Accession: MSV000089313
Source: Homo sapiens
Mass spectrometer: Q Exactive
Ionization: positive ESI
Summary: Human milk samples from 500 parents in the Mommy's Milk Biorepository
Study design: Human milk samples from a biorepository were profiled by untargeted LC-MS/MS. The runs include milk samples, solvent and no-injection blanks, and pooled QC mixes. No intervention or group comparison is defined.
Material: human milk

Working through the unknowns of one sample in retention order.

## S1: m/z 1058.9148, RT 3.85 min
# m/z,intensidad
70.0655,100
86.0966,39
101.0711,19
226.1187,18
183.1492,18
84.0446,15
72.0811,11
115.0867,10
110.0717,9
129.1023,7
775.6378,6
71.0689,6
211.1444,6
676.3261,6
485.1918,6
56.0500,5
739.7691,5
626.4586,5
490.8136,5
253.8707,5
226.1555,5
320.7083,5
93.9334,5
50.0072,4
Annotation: Low-mass fragments fit 129.1023 C6H13N2O+, 115.0867 C5H11N2O+, 110.0717 C5H8N3+, 101.0711 C4H9N2O+, 86.0966 C5H12N+, 84.0446 C4H6NO+, 72.0811 C4H10N+, 70.0655 C4H8N+, 56.0500 C3H6N+. Possible markers: 86.0966 (leucine or isoleucine immonium), 84.0446 (glutamate or glutamine fragment), 70.0655 (proline immonium). Formula: undetermined. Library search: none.

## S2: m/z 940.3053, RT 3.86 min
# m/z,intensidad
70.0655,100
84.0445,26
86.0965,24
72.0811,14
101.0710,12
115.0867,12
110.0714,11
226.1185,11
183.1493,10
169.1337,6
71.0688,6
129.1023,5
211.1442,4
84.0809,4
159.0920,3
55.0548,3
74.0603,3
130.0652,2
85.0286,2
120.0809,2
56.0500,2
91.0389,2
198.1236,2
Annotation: Low-mass fragments fit 169.1337 C9H17N2O+, 115.0867 C5H11N2O+, 110.0714 C5H8N3+, 101.0710 C4H9N2O+, 86.0965 C5H12N+, 84.0445 C4H6NO+, 72.0811 C4H10N+, 70.0655 C4H8N+. Possible markers: 86.0965 (leucine or isoleucine immonium), 84.0445 (glutamate or glutamine fragment), 70.0655 (proline immonium). Formula: undetermined. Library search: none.

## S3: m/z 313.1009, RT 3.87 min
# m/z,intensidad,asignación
214.0322,100,C12H8NOS+ (C5H9NO lost)
313.1011,22,precursor
296.0980,19,C17H16N2OS+•
215.0355,13,
231.0350,7,
269.0891,4,
286.0896,4,
297.1017,3,
81.0702,3,
216.0275,3,
91.8926,3,
120.0808,3,
145.8300,2,
211.7631,2,
Annotation: Best ion formula, uncertain: C17H17N2O2S+.

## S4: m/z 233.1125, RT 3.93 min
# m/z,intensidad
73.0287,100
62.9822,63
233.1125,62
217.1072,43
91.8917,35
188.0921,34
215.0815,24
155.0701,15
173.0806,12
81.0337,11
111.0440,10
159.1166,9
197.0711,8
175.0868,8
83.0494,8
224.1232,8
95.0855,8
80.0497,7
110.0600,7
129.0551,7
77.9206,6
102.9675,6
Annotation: Losses from the precursor: CH3NO to 188.0921. Low-mass fragments fit 155.0701 C8H11O3+, 129.0551 C6H9O3+, 111.0440 C6H7O2+, 110.0600 C6H8NO+, 95.0855 C7H11+, 83.0494 C5H7O+, 81.0337 C5H5O+, 80.0497 C5H6N+, 73.0287 C3H5O2+. Formula: undetermined. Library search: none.

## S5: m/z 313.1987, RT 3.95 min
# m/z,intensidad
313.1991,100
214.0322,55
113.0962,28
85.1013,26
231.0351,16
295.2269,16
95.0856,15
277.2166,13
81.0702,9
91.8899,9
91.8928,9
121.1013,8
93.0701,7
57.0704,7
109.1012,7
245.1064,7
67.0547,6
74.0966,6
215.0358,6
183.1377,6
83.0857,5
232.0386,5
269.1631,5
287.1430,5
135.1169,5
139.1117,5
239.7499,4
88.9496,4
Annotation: Low-mass fragments fit 135.1169 C10H15+, 121.1013 C9H13+, 113.0962 C7H13O+, 109.1012 C8H13+, 95.0856 C7H11+, 93.0701 C7H9+, 85.1013 C6H13+, 83.0857 C6H11+, 81.0702 C6H9+, 74.0966 C4H12N+, 67.0547 C5H7+, 57.0704 C4H9+. Formula: undetermined. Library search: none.

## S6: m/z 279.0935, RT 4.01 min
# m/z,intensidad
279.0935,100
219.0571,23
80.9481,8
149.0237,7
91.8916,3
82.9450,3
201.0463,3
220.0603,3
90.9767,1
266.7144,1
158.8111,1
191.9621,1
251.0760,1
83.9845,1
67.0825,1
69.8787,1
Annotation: Best ion formula, uncertain: C18H16OP+.

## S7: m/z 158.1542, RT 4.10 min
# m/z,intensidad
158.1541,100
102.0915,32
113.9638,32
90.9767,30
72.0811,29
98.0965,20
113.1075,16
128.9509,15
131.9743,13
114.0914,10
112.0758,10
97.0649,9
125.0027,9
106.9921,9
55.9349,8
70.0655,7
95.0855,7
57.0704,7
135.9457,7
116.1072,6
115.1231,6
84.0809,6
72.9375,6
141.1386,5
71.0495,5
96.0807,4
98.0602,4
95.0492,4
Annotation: Likely formula C9H19NO ([M+H]+, ion C9H20NO+).

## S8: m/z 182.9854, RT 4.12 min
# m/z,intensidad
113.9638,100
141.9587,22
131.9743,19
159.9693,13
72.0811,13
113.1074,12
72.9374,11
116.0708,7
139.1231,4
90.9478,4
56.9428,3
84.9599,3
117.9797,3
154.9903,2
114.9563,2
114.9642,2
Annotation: Reads as inorganic or metal-containing ion.

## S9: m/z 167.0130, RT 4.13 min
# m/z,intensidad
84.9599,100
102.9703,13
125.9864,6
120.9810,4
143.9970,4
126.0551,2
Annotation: Reads as inorganic or metal-containing ion.

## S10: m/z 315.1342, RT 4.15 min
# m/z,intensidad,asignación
164.0708,100,C9H10NO2+ (piece *Cc1ccc(NC(=O)OC)cc1)
132.0445,42,C8H6NO+ (C9H13NO3 lost)
165.0740,11,
107.0492,3,
133.0479,2,
Annotation: Likely COC(=O)Nc1ccc(Cc2ccc(NC(=O)OC)cc2)cc1 (C17H18N2O4, [M+H]+).
Candidates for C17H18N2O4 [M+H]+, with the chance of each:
- COC(=O)Nc1ccc(Cc2ccc(NC(=O)OC)cc2)cc1: 74%
- something else: 26%

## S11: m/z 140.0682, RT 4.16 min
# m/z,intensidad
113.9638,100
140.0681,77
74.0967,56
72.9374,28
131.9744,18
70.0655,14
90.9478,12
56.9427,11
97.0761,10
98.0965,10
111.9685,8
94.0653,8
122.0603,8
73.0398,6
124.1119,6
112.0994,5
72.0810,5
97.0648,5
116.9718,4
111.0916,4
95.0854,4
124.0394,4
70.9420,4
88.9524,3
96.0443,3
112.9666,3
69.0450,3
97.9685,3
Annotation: Low-mass fragments fit 73.0398 C2H5N2O+, 72.0810 C4H10N+, 70.0655 C4H8N+. Formula: undetermined. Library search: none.

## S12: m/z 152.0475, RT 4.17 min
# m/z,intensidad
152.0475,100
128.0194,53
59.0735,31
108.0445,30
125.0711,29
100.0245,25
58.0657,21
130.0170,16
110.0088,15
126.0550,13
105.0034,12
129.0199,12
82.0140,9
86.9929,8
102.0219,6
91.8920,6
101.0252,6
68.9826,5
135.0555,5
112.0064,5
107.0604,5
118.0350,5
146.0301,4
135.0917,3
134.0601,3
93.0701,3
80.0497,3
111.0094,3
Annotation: Low-mass fragments fit 108.0445 C6H6NO+, 80.0497 C5H6N+. Formula: undetermined. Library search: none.

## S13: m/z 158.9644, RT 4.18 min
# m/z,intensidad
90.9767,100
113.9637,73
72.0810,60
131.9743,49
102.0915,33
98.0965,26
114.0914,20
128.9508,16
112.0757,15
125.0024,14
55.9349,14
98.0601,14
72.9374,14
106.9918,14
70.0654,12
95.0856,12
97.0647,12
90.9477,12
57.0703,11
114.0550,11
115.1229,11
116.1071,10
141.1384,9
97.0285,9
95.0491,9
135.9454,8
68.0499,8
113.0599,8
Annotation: Reads as inorganic or metal-containing ion. A better scan would help confirm this.

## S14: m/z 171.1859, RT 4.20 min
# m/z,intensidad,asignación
100.1122,100,C6H14N+ (C4H9N lost)
142.1466,16,
126.0550,9,
171.1857,8,precursor
88.9528,7,
72.0811,7,C4H10N+ (C6H13N lost)
128.1434,6,C8H18N+ (C2H5N lost)
101.1156,6,
89.0711,5,
127.0389,5,
109.1012,4,
72.0447,4,
67.0546,4,
86.0966,3,
113.1073,3,
98.0601,3,
55.0548,2,
138.0553,2,
71.0495,2,
144.0658,2,
125.0962,2,
Annotation: Likely formula C10H22N2 ([M+H]+, ion C10H23N2+).

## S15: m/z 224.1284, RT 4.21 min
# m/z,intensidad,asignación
224.1284,100,precursor
149.0235,47,
93.0700,39,C7H9+ (C5H9NO3 lost)
165.0547,38,C9H9O3+ (C3H9N lost)
121.0649,20,C8H9O+ (C4H9NO2 lost)
155.9748,14,
113.9638,13,
200.9725,12,
58.0656,12,C3H8N+ (C9H10O3 lost)
60.0813,12,C3H10N+ (C9H8O3 lost)
150.0268,12,
141.9587,12,
177.0548,10,
91.0543,9,C7H7+ (C5H11NO3 lost)
159.9692,8,
79.0545,8,C6H7+ (C6H11NO3 lost)
81.0335,8,C5H5O+ (C7H13NO2 lost)
137.9642,7,
95.0856,7,C7H11+ (C5H7NO3 lost)
100.1121,6,C6H14N+ (C6H4O3 lost)
182.1898,6,
81.0701,6,C6H9+ (C6H9NO3 lost)
99.0442,5,C5H7O2+ (C7H11NO lost)
164.0708,5,C9H10NO2+ (C3H8O lost)
177.9571,5,
219.0903,5,
90.9769,4,
166.0582,4,
Annotation: Ion formula C12H18NO3+; adduct and structure open.

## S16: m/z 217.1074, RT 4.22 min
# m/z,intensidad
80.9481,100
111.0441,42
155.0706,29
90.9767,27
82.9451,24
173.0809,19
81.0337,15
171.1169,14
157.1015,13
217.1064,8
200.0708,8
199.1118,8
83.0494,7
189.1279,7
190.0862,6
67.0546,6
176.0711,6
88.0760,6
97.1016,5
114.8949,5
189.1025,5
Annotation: Best ion formula, uncertain: C10H17O5+. The call may need more than this one scan. Much of the strong signal is not assigned to this ion.

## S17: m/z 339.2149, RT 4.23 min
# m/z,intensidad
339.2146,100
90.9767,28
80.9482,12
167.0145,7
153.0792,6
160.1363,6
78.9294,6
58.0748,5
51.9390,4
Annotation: Best ion formula, uncertain: C17H32NaO5+. Another ion of the same compound would help confirm this.

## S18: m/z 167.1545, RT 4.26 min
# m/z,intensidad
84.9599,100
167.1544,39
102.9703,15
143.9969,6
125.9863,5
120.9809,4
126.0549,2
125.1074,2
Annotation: Best ion formula, uncertain: C10H19N2+. The call may need more than this one scan. Much of the strong signal is not assigned to this ion.

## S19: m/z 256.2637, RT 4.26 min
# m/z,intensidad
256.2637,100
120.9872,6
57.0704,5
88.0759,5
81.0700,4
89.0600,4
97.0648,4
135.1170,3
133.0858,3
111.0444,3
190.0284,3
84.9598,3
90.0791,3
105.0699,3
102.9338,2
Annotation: Best ion formula, uncertain: C16H34NO+.
